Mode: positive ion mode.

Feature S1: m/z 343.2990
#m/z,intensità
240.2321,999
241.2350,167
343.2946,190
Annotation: Ion formula probably C19H39N2O3+. This scan alone may not settle the call. It comes off at 3.2 min.
Peak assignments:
- 240.2321 C15H30NO+
- 343.2946 C19H39N2O3+ precursor

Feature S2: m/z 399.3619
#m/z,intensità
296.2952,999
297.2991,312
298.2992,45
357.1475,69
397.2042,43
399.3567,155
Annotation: [M+H]+ of C23H46N2O3; probably pendecamaine, CCCCCCCCCCCCCCCC(=O)NCCC[N+](C)(C)CC(=O)[O-] or a near isomer. It comes off at 4.9 min.
Peak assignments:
- 296.2952 C19H38NO+
- 399.3567 C23H47N2O3+ precursor
Possible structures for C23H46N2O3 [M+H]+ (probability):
- 0.76 pendecamaine, CCCCCCCCCCCCCCCC(=O)NCCC[N+](C)(C)CC(=O)[O-]
- 0.24 none of these

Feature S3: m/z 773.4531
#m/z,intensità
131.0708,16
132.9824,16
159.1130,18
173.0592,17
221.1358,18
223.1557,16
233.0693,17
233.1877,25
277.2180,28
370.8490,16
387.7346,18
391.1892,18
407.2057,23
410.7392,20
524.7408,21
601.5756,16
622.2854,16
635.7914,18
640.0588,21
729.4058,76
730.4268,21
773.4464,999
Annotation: Ion formula probably C41H66NaO12+. This scan alone may not settle the call. It comes off at 5.4 min.

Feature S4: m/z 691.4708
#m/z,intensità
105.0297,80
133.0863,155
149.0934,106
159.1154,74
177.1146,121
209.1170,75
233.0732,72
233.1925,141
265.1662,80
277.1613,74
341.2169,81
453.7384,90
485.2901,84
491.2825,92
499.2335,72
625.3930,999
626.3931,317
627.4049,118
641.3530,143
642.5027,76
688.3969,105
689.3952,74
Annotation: Ion C36H67O12+, likely [M+H]+ of C36H66O12; structure open. This scan alone may not settle the call. It comes off at 5.5 min.
Peak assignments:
- 133.0863 C6H13O3+
- 159.1154 C12H15+
- 209.1170 C12H17O3+
- 233.1925 C16H25O+
- 265.1662 C12H25O6+
- 341.2169 C15H33O8+
- 485.2901 C22H45O11+
- 491.2825 C24H43O10+
- 625.3930 C34H57O10+
- 627.4049 C34H59O10+
Possible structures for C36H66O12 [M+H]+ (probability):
- 0.24 Octoxynol-11, CC(C)(C)CC(C)(C)c1ccc(OCCOCCOCCOCCOCCOCCOCCOCCOCCOCCOCCO)cc1
- 0.08 CCCCCCCCc1ccc(OCCOCCOCCOCCOCCOCCOCCOCCOCCOCCOCCO)cc1
- 0.68 none of these

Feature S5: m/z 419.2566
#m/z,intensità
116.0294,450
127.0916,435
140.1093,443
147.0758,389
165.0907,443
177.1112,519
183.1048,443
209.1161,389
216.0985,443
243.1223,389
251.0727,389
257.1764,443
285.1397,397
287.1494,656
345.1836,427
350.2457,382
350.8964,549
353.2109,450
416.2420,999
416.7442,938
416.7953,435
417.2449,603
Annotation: Ion formula probably C26H36NaO3+. Another ion of the same compound would help confirm this. It comes off at 6.1 min.

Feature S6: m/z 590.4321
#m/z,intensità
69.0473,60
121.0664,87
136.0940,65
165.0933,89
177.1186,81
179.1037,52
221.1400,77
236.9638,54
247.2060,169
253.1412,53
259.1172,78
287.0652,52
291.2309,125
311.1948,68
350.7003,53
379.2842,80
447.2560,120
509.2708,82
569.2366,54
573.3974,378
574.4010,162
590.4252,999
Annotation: Ion formula probably C31H60NO9+. This scan alone may not settle the call. It comes off at 6.3 min.
Peak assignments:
- 121.0664 C8H9O+
- 247.2060 C17H27O+
- 253.1412 C14H21O4+
- 259.1172 C12H19O6+
- 291.2309 C19H31O2+
- 447.2560 C22H39O9+
- 573.3974 C31H57O9+
- 590.4252 C31H60NO9+ precursor

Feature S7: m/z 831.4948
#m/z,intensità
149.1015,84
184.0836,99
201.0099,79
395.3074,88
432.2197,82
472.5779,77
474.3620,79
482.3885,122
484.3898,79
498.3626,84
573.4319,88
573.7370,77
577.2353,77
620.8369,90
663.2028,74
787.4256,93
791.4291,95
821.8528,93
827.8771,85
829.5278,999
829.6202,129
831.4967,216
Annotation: Ion formula probably C48H72NaO10+. This scan alone may not settle the call. Much of the strong signal is not assigned to this ion. It comes off at 6.5 min.

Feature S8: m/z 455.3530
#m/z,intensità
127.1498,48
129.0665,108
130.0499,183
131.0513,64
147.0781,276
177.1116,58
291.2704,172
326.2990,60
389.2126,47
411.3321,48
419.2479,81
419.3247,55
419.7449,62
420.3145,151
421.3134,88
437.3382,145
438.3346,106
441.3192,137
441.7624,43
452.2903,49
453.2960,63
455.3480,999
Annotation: Ion formula probably C30H47O3+. It comes off at 6.5 min.

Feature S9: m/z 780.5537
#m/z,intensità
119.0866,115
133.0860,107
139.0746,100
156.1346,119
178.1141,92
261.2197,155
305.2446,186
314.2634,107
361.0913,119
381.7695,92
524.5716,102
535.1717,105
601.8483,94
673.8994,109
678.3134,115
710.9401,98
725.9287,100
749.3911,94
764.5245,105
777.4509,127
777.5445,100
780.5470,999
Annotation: Ion formula probably C44H79NO8P+. It comes off at 6.6 min.

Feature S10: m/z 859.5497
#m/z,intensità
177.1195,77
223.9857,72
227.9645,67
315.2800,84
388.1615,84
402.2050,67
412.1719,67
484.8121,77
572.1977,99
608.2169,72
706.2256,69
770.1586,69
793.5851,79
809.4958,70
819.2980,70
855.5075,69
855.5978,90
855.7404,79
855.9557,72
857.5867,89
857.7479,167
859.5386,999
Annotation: Ion formula probably C43H76N6NaO10+. Another ion of the same compound would help confirm this. It comes off at 6.7 min.

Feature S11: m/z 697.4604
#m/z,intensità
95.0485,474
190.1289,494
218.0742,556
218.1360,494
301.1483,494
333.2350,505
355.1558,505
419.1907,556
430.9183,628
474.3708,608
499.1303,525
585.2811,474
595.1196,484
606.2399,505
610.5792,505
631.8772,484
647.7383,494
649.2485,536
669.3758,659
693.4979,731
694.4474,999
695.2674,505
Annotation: Ion formula probably C40H64NaO8+. The selected precursor is its M+2 isotope peak. It comes off at 7.1 min.

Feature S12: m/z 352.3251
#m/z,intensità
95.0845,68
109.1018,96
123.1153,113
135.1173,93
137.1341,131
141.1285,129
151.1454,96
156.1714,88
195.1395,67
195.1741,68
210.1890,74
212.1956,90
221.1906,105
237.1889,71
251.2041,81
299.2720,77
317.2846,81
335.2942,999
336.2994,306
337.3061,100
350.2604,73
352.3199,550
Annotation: Ion formula probably C22H42NO2+. This scan alone may not settle the call. It comes off at 7.6 min.
Peak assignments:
- 95.0845 C7H11+
- 109.1018 C8H13+
- 123.1153 C9H15+
- 135.1173 C10H15+
- 137.1341 C10H17+
- 141.1285 C9H17O+
- 195.1395 C12H19O2+
- 195.1741 C13H23O+
- 221.1906 C15H25O+
- 299.2720 C22H35+
- 317.2846 C22H37O+
- 335.2942 C22H39O2+
- 352.3199 C22H42NO2+ precursor

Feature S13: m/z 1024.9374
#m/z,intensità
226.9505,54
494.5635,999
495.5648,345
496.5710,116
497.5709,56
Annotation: Ion formula probably C66H122NO6+. This scan alone may not settle the call. It comes off at 11.2 min.
Peak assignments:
- 494.5635 C34H72N+

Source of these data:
Organism: Cyanobacteria
Mass spectrometer: maXis
Preparation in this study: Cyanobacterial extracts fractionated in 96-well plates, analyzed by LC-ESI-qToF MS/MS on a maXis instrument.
Method: LC-ESI-qToF MS/MS, maXis
Data set: Cyanobacteria
